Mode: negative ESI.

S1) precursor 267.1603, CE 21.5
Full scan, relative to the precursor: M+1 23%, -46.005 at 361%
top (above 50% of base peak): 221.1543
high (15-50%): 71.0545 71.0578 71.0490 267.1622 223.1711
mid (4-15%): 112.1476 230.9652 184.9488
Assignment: Tentative composition C15H23O4-. A better scan would help confirm this. tR 109 s.

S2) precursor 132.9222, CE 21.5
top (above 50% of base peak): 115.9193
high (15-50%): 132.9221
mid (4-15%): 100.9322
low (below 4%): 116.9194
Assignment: Likely inorganic or metal-containing ion. A better scan would help confirm this. tR 109 s.

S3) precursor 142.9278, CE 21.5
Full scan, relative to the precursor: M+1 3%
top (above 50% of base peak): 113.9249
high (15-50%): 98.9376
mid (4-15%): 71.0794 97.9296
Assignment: Likely inorganic or metal-containing ion. A better scan would help confirm this. tR 110 s.

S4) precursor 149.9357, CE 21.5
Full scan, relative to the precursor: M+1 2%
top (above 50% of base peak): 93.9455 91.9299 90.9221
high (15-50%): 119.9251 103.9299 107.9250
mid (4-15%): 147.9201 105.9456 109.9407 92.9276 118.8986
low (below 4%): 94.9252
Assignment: Likely inorganic or metal-containing ion. tR 110 s.

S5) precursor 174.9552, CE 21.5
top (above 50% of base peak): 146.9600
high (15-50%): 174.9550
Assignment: Likely inorganic or metal-containing ion. tR 110 s.

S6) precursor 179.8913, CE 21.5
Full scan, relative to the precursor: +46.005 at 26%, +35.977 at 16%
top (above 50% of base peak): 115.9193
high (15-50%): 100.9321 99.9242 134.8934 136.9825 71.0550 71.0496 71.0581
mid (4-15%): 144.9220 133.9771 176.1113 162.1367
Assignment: Likely inorganic or metal-containing ion. tR 110 s.

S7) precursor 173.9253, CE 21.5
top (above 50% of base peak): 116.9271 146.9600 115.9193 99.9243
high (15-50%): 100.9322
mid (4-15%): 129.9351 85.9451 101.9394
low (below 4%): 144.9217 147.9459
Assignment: Likely inorganic or metal-containing ion. tR 110 s.

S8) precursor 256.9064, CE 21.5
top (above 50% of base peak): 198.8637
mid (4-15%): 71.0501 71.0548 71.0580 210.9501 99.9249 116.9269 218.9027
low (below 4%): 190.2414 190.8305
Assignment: Likely inorganic or metal-containing ion. tR 111 s.

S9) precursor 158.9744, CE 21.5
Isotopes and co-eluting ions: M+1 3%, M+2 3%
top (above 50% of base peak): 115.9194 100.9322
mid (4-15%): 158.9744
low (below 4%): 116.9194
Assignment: Likely inorganic or metal-containing ion. tR 111 s.

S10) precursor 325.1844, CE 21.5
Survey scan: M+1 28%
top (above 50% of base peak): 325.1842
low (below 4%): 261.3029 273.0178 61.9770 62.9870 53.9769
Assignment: The ion is C18H29O3S-. A better scan would help confirm this. tR 111 s.

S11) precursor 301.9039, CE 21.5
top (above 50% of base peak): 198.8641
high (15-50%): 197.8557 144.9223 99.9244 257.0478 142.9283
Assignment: Likely inorganic or metal-containing ion. tR 112 s.

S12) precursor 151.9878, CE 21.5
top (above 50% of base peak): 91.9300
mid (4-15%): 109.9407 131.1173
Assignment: Likely inorganic or metal-containing ion. A better scan would help confirm this. tR 112 s.

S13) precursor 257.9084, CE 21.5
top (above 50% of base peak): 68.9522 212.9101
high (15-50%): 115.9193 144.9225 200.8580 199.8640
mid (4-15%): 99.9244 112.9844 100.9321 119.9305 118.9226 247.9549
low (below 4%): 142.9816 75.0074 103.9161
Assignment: Likely inorganic or metal-containing ion. tR 113 s.

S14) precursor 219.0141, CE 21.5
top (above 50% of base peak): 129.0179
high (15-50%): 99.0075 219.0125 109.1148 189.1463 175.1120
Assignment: Tentative composition C7H7O8-. A better scan would help confirm this. tR 113 s.

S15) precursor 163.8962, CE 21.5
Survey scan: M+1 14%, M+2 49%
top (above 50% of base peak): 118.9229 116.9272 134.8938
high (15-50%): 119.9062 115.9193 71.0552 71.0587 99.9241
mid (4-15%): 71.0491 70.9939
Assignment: Likely inorganic or metal-containing ion. tR 113 s.

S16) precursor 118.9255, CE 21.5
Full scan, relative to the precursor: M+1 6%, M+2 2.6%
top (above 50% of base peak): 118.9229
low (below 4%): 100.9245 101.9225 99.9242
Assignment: Likely inorganic or metal-containing ion. tR 114 s.

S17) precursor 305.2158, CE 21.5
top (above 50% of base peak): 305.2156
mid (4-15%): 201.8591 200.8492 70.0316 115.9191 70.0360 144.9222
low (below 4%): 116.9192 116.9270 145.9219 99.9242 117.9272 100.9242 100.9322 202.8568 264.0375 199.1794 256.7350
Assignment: Tentative composition C16H33O3S-. The spectrum may be mixed. tR 114 s.

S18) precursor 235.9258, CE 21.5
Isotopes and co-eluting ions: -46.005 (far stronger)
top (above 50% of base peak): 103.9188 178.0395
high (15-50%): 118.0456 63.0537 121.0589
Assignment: Likely inorganic or metal-containing ion. A better scan would help confirm this. tR 114 s.

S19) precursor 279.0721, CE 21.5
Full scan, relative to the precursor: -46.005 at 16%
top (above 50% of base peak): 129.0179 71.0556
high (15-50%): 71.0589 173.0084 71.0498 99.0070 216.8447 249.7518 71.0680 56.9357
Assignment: Tentative composition C10H15O9-. A better scan would help confirm this. tR 114 s.

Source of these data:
Species: Solanum lycopersicum
Instrument: Thermo Q Exactive Plus Orbitrap
Extract: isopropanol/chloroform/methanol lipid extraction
Method: C30 reversed phase, negative mode
Treatment: control (no waterlogging)
Strain: Moneymaker
Material: roots
Sample: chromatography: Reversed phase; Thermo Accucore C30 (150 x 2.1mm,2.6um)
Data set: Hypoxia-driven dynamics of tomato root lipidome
